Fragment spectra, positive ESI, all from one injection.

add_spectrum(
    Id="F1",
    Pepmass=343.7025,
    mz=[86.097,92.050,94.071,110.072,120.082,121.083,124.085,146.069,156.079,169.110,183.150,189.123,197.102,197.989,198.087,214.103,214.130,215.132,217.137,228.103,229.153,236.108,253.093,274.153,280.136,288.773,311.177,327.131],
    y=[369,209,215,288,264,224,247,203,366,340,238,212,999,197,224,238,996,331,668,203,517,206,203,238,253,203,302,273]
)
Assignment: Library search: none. Formula: undetermined. Small ions: 92.050 C6H6N+, 86.097 C5H12N+. tR 3.8 min.

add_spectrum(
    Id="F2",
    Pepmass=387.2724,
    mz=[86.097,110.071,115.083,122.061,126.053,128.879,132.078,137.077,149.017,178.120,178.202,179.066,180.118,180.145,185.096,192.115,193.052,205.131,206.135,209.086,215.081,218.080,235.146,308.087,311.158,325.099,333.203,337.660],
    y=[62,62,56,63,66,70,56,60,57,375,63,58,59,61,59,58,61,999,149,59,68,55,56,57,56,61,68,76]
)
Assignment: Composition C20H36N4NaO2+; not identified further. This scan alone may not settle the call. tR 4.1 min.

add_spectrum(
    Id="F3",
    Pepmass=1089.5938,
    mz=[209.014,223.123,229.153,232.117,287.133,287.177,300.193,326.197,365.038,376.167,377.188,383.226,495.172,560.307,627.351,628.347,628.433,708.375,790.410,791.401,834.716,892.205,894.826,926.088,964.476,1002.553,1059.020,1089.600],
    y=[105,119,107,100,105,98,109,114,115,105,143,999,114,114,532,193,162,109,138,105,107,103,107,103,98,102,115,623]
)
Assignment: Tentative composition C55H81N10O13+. tR 4.6 min.
Candidates for C55H80N10O13 [M+H]+, with the chance of each: CCC(C)C(NC(=O)C1CCCN1C(=O)CNC(=O)C1CCCN1C(=O)C(Cc1ccccc1)NC(=O)C1CCCN1C(=O)C(Cc1ccc(O)cc1)NC(=O)C(NC(=O)C(CC(C)C)NC(=O)C(N)CO)C(C)C)C(=O)O, p=0.13 | something else, p=0.87

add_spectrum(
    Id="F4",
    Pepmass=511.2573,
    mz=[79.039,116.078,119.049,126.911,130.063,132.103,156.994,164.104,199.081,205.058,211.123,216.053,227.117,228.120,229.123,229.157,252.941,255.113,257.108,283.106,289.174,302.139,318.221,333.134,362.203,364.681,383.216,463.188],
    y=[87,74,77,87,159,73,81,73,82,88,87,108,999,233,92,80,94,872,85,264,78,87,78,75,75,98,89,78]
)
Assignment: Likely formula C27H34N4O6 ([M+H]+, ion C27H35N4O6+). This scan alone may not settle the call. tR 4.6 min.

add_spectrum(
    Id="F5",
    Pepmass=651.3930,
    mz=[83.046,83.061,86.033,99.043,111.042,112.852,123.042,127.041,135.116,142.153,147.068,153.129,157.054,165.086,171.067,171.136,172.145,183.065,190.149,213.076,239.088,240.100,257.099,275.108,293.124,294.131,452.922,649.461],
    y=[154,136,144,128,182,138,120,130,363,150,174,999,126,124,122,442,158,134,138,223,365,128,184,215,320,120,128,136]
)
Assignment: Assigned ions: 293.124 C12H21O8+, 171.136 C10H19O2+, 135.116 C10H15+. Tentative composition C32H59O13+. tR 6.9 min.

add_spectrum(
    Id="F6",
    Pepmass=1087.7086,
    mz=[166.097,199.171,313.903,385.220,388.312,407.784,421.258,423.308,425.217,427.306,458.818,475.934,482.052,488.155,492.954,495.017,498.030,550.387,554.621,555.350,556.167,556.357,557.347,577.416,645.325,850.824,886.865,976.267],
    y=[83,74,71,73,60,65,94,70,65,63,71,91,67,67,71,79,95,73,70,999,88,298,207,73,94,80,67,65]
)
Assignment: Tentative composition C56H104NaO18+. This scan alone may not settle the call. Much of the strong signal is not assigned to this ion. tR 8.2 min.

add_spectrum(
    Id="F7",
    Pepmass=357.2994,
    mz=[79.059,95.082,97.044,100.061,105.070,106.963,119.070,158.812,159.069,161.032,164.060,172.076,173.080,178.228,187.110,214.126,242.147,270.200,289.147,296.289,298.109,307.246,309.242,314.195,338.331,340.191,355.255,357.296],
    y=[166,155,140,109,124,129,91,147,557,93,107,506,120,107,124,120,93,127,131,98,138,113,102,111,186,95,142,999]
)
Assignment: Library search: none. Formula: undetermined. Small ions: 119.070 C5H11O3+, 105.070 C8H9+. tR 8.7 min.

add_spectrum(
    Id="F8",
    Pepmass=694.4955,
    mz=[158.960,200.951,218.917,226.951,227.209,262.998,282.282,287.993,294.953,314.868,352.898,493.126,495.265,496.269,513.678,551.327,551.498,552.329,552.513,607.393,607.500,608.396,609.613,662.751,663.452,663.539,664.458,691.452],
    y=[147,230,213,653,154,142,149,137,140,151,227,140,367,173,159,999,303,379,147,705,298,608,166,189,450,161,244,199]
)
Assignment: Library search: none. Formula: undetermined. Mass differences fit CH5N to 663.452. tR 13.1 min.

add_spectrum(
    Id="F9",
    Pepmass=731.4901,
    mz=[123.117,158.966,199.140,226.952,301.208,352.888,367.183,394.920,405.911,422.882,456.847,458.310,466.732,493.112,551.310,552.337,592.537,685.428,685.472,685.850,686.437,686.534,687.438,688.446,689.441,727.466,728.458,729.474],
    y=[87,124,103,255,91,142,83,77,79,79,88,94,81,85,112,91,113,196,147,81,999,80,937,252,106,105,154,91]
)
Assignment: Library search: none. Formula: undetermined. Mass differences fit C3H6 to 689.441. Small ions: 123.117 C9H15+. tR 13.2 min.

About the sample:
Source: Pseudomonas aeruginosa
Instrument: maXis
Preparation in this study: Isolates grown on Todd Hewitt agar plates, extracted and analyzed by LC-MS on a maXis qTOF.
Medium: Todd Hewitt agar
Material: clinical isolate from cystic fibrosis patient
Dataset: CF Strains Todd Hewitt Agar
Keywords: Cystic fibrosis, bacterial isolates
